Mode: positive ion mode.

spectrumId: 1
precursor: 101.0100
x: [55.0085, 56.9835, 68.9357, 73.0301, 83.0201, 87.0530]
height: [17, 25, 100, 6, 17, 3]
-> Reads as inorganic or metal-containing ion. A better scan would help confirm this. Confidence 0.78. RT 1.5 min.

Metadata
MS platform: LTQ Orbitrap Velos (Thermo Scientific)
Run type: pooled QC
Project: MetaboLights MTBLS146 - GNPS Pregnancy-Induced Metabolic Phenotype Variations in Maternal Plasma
